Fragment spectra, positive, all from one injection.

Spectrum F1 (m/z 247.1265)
Strong [> 50 %] at m/z 228.131	229.115 [C10H17N2O4+ (H2O lost)]	247.128 [C10H19N2O5+ (precursor)].
Medium [15–50 %] at m/z 84.045 [C4H6NO+]	118.084 [C5H12NO2+]	183.108	201.116.
Weak [≤ 15 %] at m/z 85.026	85.044	86.095 [C5H12N+]	87.050	101.065	102.053 [C4H8NO2+]	110.976	117.067 [C9H9+]	126.052 [C6H8NO2+]	129.097	130.085 [C6H12NO2+]	133.056	138.092 [C8H12NO+]	143.118 [C7H15N2O+]	144.041 [C9H6NO+]	144.066	147.112 [C6H15N2O2+]	148.057	168.086 [C5H14NO5+ (C5H5N lost)]	169.098	177.006	181.098	182.126	200.106	205.053	211.105 [C10H15N2O3+ (2 H2O lost)]	228.937	230.114	231.046.
Call: Ion formula probably C10H19N2O5+. This scan alone may not settle the call. Confidence 0.85. RT = 33 s

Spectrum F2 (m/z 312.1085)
Strong [> 50 %] at m/z 132.098	182.079 [C9H12NO3+]	276.087 [C11H18NO5S+ (2 H2O lost)]	294.096 [C11H20NO6S+ (H2O lost)]	312.109 [C11H22NO7S+ (precursor)].
Medium [15–50 %] at m/z 86.095 [C5H12N+]	133.030 [C5H9O2S+]	136.072	162.054 [C9H8NO2+]	165.052 [C9H9O3+]	213.117	245.111	248.093 [C10H18NO4S+ (CH2O2 + H2O lost)]	265.253	295.101	296.101	310.169.
Weak [≤ 15 %] at m/z 84.079 [C5H10N+]	85.085	85.105	103.047	129.100	133.105 [C7H17S+]	139.085	150.052 [C8H8NO2+]	156.082 [C8H14NS+]	163.149	167.138	189.124	209.028	220.078 [C8H14NO6+ (C3H8OS lost)]	224.050	228.156	266.249	295.160	310.129.
Call: Ion C11H22NO7S+, likely [M+H]+ of C11H21NO7S; structure open. Confidence 0.73. RT = 32 s

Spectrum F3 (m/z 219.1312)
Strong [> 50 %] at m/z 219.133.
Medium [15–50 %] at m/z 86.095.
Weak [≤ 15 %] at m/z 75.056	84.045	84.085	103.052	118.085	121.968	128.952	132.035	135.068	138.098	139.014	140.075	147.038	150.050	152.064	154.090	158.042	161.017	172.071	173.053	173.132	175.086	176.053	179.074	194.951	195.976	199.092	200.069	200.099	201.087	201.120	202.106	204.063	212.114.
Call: Composition C9H19N2O4+; not identified further. This scan alone may not settle the call. RT = 28 s

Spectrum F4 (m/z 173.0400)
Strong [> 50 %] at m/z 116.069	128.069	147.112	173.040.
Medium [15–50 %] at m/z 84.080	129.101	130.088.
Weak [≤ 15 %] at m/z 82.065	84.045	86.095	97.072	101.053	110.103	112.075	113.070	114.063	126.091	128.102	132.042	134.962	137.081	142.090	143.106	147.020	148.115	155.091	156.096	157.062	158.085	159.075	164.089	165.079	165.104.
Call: Fragments with one fitting formula: 84.045 C4H6NO+. RT = 19 s

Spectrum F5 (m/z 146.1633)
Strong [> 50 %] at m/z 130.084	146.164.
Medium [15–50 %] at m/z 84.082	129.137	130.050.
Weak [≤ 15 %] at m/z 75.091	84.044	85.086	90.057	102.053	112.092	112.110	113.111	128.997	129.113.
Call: Composition C7H20N3+; not identified further. RT = 17 s

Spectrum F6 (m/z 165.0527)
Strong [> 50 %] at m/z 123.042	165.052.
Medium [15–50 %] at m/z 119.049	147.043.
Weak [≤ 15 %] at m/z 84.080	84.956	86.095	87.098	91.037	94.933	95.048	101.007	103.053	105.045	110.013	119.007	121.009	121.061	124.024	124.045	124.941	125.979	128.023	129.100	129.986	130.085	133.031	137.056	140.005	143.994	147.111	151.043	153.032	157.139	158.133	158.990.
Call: Neutral losses: H2O to 147.043, C2H2O to 123.042. Fragments with one fitting formula: 86.095 C5H12N+. RT = 33 s

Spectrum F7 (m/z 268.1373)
Strong [> 50 %] at m/z 137.044 [C5H5N4O+].
Medium [15–50 %] at m/z 136.062.
Weak [≤ 15 %] at m/z 84.079 [C5H10N+]	85.063	86.095	110.071 [C5H8N3+]	118.072	119.086	126.056	126.941	128.089	132.101 [C6H14NO2+]	137.074	138.047	145.024	145.053	152.058	156.076	163.052	165.050	166.119	168.098	179.031	179.113	182.079	182.117	185.100	197.051	215.134	218.987	222.959	223.098	223.157	224.137	250.169	251.152.
Call: Ion formula probably C11H18N5O3+. This scan alone may not settle the call. Confidence 0.70. RT = 33 s

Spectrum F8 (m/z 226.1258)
Strong [> 50 %] at m/z 163.058 [C6H11O5+ (C2H9NO lost)].
Medium [15–50 %] at m/z 85.026 [C4H5O2+]	91.039 [C3H7O3+]	112.050	145.048 [C6H9O4+ (C2H11NO2 lost)].
Weak [≤ 15 %] at m/z 86.061	86.093	89.071	94.993	99.040	113.961	115.042	122.105	124.023	125.071	127.039 [C6H7O3+ (C2H13NO3 lost)]	128.042	131.085	136.049	147.108	158.011	162.067	164.059	180.065	180.086 [C6H14NO5+ (C2H6O lost)]	187.008	189.004	191.105	196.111	200.097	209.038	209.101 [C8H17O6+ (NH3 lost)]	209.130	210.097	217.047	226.126 [C8H20NO6+ (precursor)].
Call: [M+NH4]+ of C8H16O6; a weak lead is Eleutheroside C, CCOC1OC(CO)C(O)C(O)C1O or something close to it. Likely class: Organooxygen compounds. Confidence 0.64. RT = 25 s.
Chance of each structure for C8H16O6 [M+NH4]+: Eleutheroside C, CCOC1OC(CO)C(O)C(O)C1O 64%; Ethyl alpha-fructofuranoside, CCOC1(CO)OC(CO)C(O)C1O 6%; other 30%

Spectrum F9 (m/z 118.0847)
Strong [> 50 %] at m/z 118.085 [C5H12NO2+ (precursor)].
Medium [15–50 %] at m/z 100.074 [C5H10NO+ (H2O lost)]	101.059 [C5H9O2+ (NH3 lost)].
Weak [≤ 15 %] at m/z 82.066	83.049 [C5H7O+ (H2O + NH3 lost)].
Call: Composition C5H12NO2+; not identified further. This scan alone may not settle the call. Confidence 0.96. RT = 19 s

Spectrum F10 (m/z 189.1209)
Strong [> 50 %] at m/z 189.121 [C8H17N2O3+ (precursor)].
Medium [15–50 %] at m/z 118.085 [C5H12NO2+ (C3H5NO lost)]	143.116 [C7H15N2O+ (CH2O2 lost)].
Weak [≤ 15 %] at m/z 83.055	84.959	85.045	86.095 [C5H12N+]	88.037 [C3H6NO2+]	104.049 [C7H6N+ (CH11NO3 lost)]	106.001	128.021	129.098	130.048 [C5H8NO3+ (C3H9N lost)]	142.091	144.100 [C7H14NO2+ (CH3NO lost)]	147.031	148.057	148.114	152.067	155.091	156.075	158.101	170.060	170.081	171.073	171.112 [C8H15N2O2+ (H2O lost)]	172.039	172.060	172.135	173.190	175.113	177.047	179.098	183.111	185.026	187.094.
Call: Ion C8H17N2O3+, likely [M+H]+ of C8H16N2O3; structure open. Likely class: Carboxylic acids and derivatives. Confidence 0.80. RT = 28 s

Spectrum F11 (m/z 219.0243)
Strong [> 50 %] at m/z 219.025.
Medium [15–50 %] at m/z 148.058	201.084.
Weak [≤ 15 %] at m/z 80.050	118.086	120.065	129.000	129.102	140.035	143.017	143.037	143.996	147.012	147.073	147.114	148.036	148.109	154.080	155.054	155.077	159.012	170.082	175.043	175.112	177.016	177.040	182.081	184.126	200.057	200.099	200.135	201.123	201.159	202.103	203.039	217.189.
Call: No confident match or formula. RT = 18 s

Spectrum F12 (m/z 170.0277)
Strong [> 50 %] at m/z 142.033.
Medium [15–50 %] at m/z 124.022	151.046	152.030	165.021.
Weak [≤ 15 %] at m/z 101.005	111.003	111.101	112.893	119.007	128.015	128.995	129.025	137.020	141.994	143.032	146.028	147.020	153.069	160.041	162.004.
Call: Neutral losses: CO to 142.033, CH2O2 to 124.022. RT = 16 s

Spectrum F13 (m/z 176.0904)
Strong [> 50 %] at m/z 176.090 [C7H14NO4+ (precursor)].
Medium [15–50 %] at m/z 84.043 [C4H6NO+ (C3H8O3 lost)]	129.103	130.048 [C5H8NO3+ (C2H6O lost)]	130.083.
Weak [≤ 15 %] at m/z 84.080 [C5H10N+ (C2H4O4 lost)]	85.028	98.974	100.077	102.052	103.951	113.066	116.986	118.083	129.066	130.119	131.000	131.053	132.053	132.953	133.099	134.040	137.928	140.107	141.985	147.108	153.006	154.111	155.030	156.972	157.972	158.119	158.973	159.070	161.048	170.104.
Call: [M+H]+ of C7H13NO4; best candidate, uncertain: Poly(gamma-ethyl L-glutamate), CCOC(=O)CCC(N)C(=O)O. Likely class: Carboxylic acids and derivatives. This scan alone may not settle the call. Confidence 0.54. RT = 29 s.
Chance of each structure for C7H13NO4 [M+H]+: Poly(gamma-ethyl L-glutamate), CCOC(=O)CCC(N)C(=O)O 54%; 2-(ethylamino)pentanedioic acid, CCNC(CCC(=O)O)C(=O)O 4%; 4-amino-5-ethoxy-5-oxopentanoic acid, CCOC(=O)C(N)CCC(=O)O 3%; other 39%

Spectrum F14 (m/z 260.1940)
Strong [> 50 %] at m/z 260.195 [C12H26N3O3+ (precursor)].
Medium [15–50 %] at m/z 84.080 [C5H10N+]	86.096 [C5H12N+]	132.099 [C6H14NO2+]	147.078.
Weak [≤ 15 %] at m/z 101.107 [C5H13N2+]	129.100 [C6H13N2O+]	130.048 [C5H8NO3+]	130.104	137.020	137.042	141.018	147.110 [C6H15N2O2+]	148.055	148.074	148.112 [C10H14N+]	151.044	153.094	156.976	163.095	170.090	175.994	179.016	192.997	201.023	218.954	219.032	231.084	236.146	236.966	241.127	243.165	244.074	251.148	252.129	253.130.
Call: [M+H]+ of C12H25N3O3; a weak lead is Lysyl-Isoleucine, CCC(C)C(NC(=O)C(N)CCCCN)C(=O)O or something close to it. Likely class: Carboxylic acids and derivatives. Confidence 0.58. RT = 29 s

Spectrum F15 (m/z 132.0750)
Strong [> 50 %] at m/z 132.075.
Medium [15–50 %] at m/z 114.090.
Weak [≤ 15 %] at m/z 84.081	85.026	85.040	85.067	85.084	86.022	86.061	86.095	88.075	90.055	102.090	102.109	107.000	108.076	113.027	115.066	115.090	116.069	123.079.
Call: Composition C4H10N3O2+; not identified further. This scan alone may not settle the call. RT = 19 s

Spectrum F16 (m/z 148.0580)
Strong [> 50 %] at m/z 148.058 [C5H10NO4+ (precursor)].
Medium [15–50 %] at m/z 84.044 [C4H6NO+ (CH2O2 + H2O lost)]	102.054 [C4H8NO2+ (CH2O2 lost)]	130.048 [C5H8NO3+ (H2O lost)]	130.085.
Weak [≤ 15 %] at m/z 84.079	85.047	90.054	103.057	112.075	118.036	129.066	131.051	131.088	139.039.
Call: Likely glutamic acid, NC(CCC(=O)O)C(=O)O (C5H9NO4, [M+H]+). Likely class: Carboxylic acids and derivatives. Confidence 0.77. RT = 18 s.
Chance of each structure for C5H9NO4 [M+H]+: glutamic acid, NC(CCC(=O)O)C(=O)O 77%; other 23%

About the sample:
Source: Mus musculus
Instrument: maXis
Study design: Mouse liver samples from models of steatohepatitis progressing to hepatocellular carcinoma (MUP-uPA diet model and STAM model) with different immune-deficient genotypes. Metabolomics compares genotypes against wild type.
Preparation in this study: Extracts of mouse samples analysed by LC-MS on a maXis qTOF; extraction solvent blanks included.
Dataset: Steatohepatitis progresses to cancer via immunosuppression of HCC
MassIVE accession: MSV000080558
